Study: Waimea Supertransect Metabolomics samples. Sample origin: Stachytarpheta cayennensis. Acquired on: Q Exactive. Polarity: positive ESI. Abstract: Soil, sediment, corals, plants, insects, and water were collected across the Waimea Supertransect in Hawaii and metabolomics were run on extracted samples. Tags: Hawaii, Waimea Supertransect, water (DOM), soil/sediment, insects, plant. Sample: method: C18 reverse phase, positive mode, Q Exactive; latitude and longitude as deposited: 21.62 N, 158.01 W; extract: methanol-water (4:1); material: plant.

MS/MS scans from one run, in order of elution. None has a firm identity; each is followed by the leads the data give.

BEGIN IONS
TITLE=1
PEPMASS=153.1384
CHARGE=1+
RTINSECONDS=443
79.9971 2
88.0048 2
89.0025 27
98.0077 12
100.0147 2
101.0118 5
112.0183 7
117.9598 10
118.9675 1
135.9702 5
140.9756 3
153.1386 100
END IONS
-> Ion formula C9H17N2+; adduct and structure open. This ion alone may not settle the call.

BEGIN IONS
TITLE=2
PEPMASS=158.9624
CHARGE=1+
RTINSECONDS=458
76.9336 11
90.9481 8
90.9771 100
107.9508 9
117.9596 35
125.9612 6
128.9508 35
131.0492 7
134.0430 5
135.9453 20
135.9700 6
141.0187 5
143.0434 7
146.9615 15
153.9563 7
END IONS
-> Reads as inorganic or metal-containing ion. (p = 0.80)

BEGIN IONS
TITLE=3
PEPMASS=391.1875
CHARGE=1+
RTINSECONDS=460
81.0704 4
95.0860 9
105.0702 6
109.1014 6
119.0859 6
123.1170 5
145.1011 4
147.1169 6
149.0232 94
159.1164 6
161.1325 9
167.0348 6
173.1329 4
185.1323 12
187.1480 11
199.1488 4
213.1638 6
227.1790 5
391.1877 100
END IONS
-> Likely formula C23H28O4 ([M+Na]+, ion C23H28NaO4+). This ion alone may not settle the call. (p = 0.77).
Fragment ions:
  391.1877 precursor
  227.1790 C17H23+
  213.1638 C16H21+
  199.1488 C15H19+
  187.1480 C14H19+
  185.1323 C14H17+
  173.1329 C13H17+
  167.0348 C8H7O4+
  161.1325 C12H17+
  159.1164 C12H15+
  149.0232 C8H5O3+
  147.1169 C11H15+
  145.1011 C11H13+
  123.1170 C9H15+
  119.0859 C9H11+
  109.1014 C8H13+
  105.0702 C8H9+
  95.0860 C7H11+
  81.0704 C6H9+

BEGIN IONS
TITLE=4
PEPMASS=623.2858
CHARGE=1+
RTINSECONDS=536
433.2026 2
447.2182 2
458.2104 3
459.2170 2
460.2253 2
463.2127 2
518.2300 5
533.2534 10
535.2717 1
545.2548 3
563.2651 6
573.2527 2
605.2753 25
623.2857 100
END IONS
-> Likely formula C36H38N4O6 ([M+H]+, ion C36H39N4O6+). Class: Tetrapyrroles and derivatives. (p = 0.85).
Fragment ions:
  623.2857 precursor
  605.2753 C36H37N4O5+ (loss of H2O)
  563.2651 C34H35N4O4+ (loss of C2H4O2)
  545.2548 C34H33N4O3+ (loss of C2H6O3)
  535.2717 C33H35N4O3+ (loss of C3H4O3)
  533.2534 C30H35N3O6+•
  518.2300 C29H32N3O6+

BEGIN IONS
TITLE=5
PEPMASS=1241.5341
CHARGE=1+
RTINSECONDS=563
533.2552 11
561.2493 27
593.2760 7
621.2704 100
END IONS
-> Best ion formula, uncertain: C72H73N8O12+. Much of the strong signal is not assigned to this ion.

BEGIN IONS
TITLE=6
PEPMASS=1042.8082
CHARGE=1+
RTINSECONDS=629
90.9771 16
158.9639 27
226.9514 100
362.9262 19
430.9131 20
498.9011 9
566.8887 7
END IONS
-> Reads as salt cluster ion (C15H11O26F6Na14+). (p = 0.90)

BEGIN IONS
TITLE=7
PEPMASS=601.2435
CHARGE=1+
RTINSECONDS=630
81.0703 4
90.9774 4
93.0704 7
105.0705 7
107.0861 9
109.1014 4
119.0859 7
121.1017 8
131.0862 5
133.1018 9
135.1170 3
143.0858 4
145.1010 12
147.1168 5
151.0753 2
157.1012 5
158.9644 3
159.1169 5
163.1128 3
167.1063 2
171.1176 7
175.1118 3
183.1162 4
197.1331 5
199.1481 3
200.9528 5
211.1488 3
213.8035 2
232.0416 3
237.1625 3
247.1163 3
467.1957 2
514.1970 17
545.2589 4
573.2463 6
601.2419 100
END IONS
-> Fragments with one fitting formula: 159.1169 C12H15+, 157.1012 C12H13+, 147.1168 C11H15+, 145.1010 C11H13+, 143.0858 C11H11+, 135.1170 C10H15+, 133.1018 C10H13+, 131.0862 C10H11+, 121.1017 C9H13+, 119.0859 C9H11+, 109.1014 C8H13+, 107.0861 C8H11+, 105.0705 C8H9+, 93.0704 C7H9+, 81.0703 C6H9+. No formula scored well. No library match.

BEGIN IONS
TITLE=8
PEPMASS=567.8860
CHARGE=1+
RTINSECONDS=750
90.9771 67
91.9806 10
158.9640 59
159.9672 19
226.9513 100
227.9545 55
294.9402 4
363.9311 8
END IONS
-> Reads as inorganic or metal-containing ion. (p = 0.80)
